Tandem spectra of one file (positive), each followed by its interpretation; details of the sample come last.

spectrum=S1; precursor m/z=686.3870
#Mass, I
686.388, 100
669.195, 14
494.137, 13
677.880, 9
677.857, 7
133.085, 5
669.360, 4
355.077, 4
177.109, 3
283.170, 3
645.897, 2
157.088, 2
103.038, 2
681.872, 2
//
Neutral losses: NH3 to 669.360. Small ions: 103.038 C4H7O3+. Eluted at 19 s.

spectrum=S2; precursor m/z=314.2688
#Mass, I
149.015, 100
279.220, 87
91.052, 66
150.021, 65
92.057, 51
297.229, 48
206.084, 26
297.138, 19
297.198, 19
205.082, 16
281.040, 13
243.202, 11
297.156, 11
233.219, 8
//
Ion formula probably C18H36NO3+. This spectrum alone may not be enough to confirm it. Some main peaks are unassigned, so the spectrum may be mixed. Eluted at 7 s.

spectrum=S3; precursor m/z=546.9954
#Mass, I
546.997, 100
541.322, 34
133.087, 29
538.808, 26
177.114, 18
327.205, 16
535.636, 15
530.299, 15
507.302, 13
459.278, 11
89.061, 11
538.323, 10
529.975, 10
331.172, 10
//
Small ions: 133.087 C6H13O3+, 89.061 C4H9O2+. Eluted at 18 s.

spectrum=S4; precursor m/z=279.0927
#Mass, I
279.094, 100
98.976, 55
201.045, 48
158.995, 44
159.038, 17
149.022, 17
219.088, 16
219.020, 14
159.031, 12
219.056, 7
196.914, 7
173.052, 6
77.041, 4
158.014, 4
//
Ion formula C18H16OP+; adduct and structure open. Some main peaks are unassigned, so the spectrum may be mixed. Eluted at 9 s.

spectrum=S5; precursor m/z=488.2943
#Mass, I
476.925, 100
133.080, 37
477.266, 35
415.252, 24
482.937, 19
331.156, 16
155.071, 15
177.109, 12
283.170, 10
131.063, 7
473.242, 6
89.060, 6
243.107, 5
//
Small ions: 155.071 C8H11O3+, 89.060 C4H9O2+. Eluted at 18 s.

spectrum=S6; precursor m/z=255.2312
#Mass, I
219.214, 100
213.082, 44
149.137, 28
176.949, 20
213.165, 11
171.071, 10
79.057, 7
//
Ion formula probably C16H31O2+. Eluted at 9 s.

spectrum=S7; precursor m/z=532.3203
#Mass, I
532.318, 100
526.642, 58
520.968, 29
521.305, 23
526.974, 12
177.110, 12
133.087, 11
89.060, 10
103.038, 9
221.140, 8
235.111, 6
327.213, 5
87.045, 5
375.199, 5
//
Small ions: 89.060 C4H9O2+, 87.045 C4H7O2+. Eluted at 18 s.

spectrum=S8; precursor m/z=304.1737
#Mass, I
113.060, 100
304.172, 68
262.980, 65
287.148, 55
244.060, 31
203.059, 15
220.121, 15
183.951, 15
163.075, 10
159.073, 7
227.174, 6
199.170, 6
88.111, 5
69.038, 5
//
Neutral losses: NH3 to 287.148. Small ions: 88.111 C5H14N+. Eluted at 13 s.

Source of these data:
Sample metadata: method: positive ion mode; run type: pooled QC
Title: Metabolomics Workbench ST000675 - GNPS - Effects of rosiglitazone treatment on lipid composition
